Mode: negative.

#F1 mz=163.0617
121.0509:100[C5H5N4- (loss of C2H2O)] 163.0616:31[precursor] 82.0399:25[C3H4N3- (loss of C4H3NO)] 136.0508:21[C6H6N3O- (loss of HCN)] 56.9946:15 121.0398:13[C6H5N2O- (loss of CH2N2)] 95.0603:10[C5H7N2- (loss of C2N2O)] 122.9664:9 118.9916:8 120.0437:7 65.0134:7[C3HN2- (loss of C4H6N2O)] 140.9773:7 120.0563:6[C6H6N3- (loss of HNCO)] 81.0447:6[C4H5N2- (loss of C3H2N2O)]
ID: Ion formula probably C7H7N4O-. Another ion of the same compound would help confirm this. (p = 0.67). RT 9.5 min. CE 35.

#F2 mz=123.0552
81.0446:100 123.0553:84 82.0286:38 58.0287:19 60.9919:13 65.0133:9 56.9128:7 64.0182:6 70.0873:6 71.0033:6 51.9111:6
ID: Neutral losses: C2H2O to 81.0446. By mass alone: 82.0286 C4H4NO-, 81.0446 C4H5N2-, 64.0182 C4H2N-. RT 9.4 min. CE 35.

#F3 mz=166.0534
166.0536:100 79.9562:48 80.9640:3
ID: Reads as inorganic or metal-containing ion. A better scan would help confirm this. (p = 0.78). RT 9.7 min. CE 35.

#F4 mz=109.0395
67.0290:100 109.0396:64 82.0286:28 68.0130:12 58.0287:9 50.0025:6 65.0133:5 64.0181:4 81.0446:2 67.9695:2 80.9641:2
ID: Neutral losses: HCN to 82.0286, C2H2O to 67.0290. By mass alone: 82.0286 C4H4NO-, 68.0130 C3H2NO-, 67.0290 C3H3N2-. RT 9.5 min. CE 35.

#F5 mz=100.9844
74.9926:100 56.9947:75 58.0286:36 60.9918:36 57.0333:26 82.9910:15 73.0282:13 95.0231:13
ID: Neutral losses: CO2 to 56.9947. The spectrum may be mixed. RT 9.4 min. CE 35.

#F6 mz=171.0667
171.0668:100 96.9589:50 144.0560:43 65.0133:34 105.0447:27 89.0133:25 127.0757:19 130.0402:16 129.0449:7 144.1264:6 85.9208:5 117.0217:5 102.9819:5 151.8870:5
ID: Neutral losses: CO2 to 127.0757. By mass alone: 129.0449 C8H5N2-, 127.0757 C7H11O2-. RT 9.3 min. CE 35.

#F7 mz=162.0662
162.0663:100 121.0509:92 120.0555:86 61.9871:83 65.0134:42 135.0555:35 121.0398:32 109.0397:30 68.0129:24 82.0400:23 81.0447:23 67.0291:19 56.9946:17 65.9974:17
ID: Neutral losses: C2H2O to 120.0555. By mass alone: 121.0509 C5H5N4-, 120.0555 C6H6N3-, 109.0397 C5H5N2O-, 82.0400 C3H4N3-, 81.0447 C4H5N2-, 68.0129 C3H2NO-, 67.0291 C3H3N2-. RT 9.6 min. CE 35.

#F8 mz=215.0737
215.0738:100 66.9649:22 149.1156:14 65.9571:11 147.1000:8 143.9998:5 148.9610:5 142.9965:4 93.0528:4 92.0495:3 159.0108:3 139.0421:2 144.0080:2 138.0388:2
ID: Not annotated. RT 9.3 min. CE 35.

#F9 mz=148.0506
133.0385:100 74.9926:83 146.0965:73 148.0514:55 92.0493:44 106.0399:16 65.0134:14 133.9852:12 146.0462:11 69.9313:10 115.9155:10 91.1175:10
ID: Neutral losses: C2H2O to 106.0399. By mass alone: 106.0399 C5H4N3-, 92.0493 C6H6N-. RT 9.3 min. CE 35.

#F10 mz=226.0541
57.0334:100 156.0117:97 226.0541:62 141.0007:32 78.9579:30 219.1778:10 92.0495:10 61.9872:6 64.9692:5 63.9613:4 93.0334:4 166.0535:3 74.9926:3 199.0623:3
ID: By mass alone: 92.0495 C6H6N-, 57.0334 C3H5O-. RT 9.3 min. CE 35.

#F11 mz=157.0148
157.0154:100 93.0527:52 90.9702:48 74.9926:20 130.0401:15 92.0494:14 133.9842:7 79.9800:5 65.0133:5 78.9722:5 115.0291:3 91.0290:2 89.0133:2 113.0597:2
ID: By mass alone: 92.0494 C6H6N-. RT 9.3 min. CE 35.

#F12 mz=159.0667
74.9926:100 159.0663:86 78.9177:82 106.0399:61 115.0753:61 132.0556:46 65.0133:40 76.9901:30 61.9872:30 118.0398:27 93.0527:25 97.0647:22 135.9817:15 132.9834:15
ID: Neutral losses: HCN to 132.0556, CO2 to 115.0753. By mass alone: 132.0556 C7H6N3-, 118.0398 C6H4N3-, 115.0753 C6H11O2-, 106.0399 C5H4N3-, 97.0647 C6H9O-. RT 9.6 min. CE 35.

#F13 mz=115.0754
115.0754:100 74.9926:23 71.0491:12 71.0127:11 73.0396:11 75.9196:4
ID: By mass alone: 73.0396 C2H5N2O-, 71.0491 C4H7O-, 71.0127 C3H3O2-. RT 9.2 min. CE 35.

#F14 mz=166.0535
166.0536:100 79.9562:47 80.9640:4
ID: Reads as inorganic or metal-containing ion. A better scan would help confirm this. (p = 0.78). RT 9.5 min. CE 35.

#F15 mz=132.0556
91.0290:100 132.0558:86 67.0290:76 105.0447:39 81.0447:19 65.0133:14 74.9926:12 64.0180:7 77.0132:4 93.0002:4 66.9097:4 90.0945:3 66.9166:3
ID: Neutral losses: HCN to 105.0447. By mass alone: 105.0447 C6H5N2-, 91.0290 C5H3N2-, 64.0180 C4H2N-. RT 9.4 min. CE 35.

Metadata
Mass spectrometer: Q Exactive
Preparation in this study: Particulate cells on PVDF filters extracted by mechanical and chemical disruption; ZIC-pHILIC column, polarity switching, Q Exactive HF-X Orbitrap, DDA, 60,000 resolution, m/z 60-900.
Run details: method: HILIC negative mode DDA; run type: standard; material: standard mix of compounds in water; sample source: Standards; chromatography: HILIC; SeQuant ZIC- pHILIC (150 x 2.1mm,5um)
Dataset: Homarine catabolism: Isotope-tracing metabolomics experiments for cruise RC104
